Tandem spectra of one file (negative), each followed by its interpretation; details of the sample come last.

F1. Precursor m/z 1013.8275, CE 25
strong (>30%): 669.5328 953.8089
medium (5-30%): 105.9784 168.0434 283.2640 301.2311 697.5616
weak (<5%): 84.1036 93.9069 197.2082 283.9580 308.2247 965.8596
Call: Tentative composition C58H114N2O9P-. Elutes at 930 s.

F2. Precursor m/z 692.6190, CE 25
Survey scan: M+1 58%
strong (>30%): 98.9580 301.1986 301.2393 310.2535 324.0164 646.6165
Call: Tentative composition C43H82NO5-. Elutes at 930 s.

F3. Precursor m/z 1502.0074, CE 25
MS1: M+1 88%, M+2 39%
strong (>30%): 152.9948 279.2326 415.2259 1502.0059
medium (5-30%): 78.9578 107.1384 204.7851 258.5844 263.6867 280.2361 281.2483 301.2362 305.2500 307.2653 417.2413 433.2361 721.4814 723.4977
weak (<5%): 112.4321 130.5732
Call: Tentatively the lipid CL 76:10 (C85H146O17P2, [M-H]-). What was isolated is the M+2 isotope of that ion. Estimated probability 0.58. Elutes at 940 s.

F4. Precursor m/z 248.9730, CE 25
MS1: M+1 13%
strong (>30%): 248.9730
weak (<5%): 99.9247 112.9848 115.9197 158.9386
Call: Likely inorganic or metal-containing ion. Estimated probability 0.80. Elutes at 943 s.

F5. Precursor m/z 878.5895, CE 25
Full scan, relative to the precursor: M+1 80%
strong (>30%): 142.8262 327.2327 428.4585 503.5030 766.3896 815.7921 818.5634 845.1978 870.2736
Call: The ion is C49H85NO10P-. A better scan would help confirm this. Elutes at 945 s.

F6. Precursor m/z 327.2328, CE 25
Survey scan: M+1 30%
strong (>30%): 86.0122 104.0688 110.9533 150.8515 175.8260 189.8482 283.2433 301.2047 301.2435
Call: Tentative composition C22H31O2-. A better scan would help confirm this. Some main peaks are unassigned, so the spectrum may be mixed. Elutes at 948 s.

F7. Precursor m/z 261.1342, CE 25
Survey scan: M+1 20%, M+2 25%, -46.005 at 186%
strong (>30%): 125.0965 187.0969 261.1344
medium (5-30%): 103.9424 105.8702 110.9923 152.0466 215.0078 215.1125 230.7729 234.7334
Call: Tentative composition C12H21O6-. Estimated probability 0.85. Elutes at 949 s.
Annotated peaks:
125.0965 C8H13O- loss of C4H8O5
187.0969 C9H15O4- loss of C3H6O2
261.1344 C12H21O6- precursor

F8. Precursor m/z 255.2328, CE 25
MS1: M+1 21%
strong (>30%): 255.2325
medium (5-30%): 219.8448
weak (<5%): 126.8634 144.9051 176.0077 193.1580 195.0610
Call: Tentative composition C16H31O2-. A better scan would help confirm this. Elutes at 950 s.

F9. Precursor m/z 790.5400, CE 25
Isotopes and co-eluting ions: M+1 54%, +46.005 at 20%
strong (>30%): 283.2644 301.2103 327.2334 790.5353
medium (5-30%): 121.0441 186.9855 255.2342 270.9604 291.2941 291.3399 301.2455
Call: Ion C45H77NO8P-, likely [M-H]- of C45H78NO8P; structure open. Class: Glycerophospholipids. Estimated probability 0.91. Elutes at 950 s.
Annotated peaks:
283.2644 C18H35O2-
327.2334 C22H31O2-
790.5353 C45H77NO8P- precursor

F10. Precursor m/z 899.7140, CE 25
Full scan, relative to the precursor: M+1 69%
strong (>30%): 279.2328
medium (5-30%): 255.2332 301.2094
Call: Tentative composition C59H95O6-. Elutes at 951 s.
Annotated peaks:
255.2332 C16H31O2-
279.2328 C18H31O2-

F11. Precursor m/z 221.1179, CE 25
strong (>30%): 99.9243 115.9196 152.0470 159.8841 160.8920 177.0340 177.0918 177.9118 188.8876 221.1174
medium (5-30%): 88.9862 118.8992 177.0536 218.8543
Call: Tentative composition C13H17O3-. The spectrum may be mixed. Elutes at 952 s.

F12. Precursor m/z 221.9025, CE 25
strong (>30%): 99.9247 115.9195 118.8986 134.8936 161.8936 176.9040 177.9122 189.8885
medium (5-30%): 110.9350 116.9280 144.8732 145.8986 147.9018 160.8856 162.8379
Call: Likely inorganic or metal-containing ion. Estimated probability 0.80. Elutes at 955 s.

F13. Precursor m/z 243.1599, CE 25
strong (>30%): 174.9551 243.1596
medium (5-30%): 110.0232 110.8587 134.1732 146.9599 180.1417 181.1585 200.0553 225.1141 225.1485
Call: The ion is C13H23O4-. The spectrum may be mixed. Elutes at 956 s.

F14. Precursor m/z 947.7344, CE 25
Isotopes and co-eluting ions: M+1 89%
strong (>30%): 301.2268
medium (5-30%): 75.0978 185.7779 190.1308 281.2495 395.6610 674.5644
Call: Tentative composition C60H99O8-. Some main peaks are unassigned, so the spectrum may be mixed. Elutes at 957 s.

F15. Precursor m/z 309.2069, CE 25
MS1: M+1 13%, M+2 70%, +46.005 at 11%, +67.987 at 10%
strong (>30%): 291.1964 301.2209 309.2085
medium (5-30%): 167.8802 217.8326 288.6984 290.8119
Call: Tentative composition C18H29O4-. A better scan would help confirm this. Elutes at 959 s.

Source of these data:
Organism or sample type: Mus musculus
Instrument: Thermo Q Exactive Plus Orbitrap
Study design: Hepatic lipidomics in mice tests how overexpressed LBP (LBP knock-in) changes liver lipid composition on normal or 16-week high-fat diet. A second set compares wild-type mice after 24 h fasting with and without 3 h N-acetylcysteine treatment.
Genotype: wild type
Material: liver
Treatment: 24 h fasting then N-acetylcysteine
Method: negative mode, reversed phase C18
Time: 3 h NAC
Dataset: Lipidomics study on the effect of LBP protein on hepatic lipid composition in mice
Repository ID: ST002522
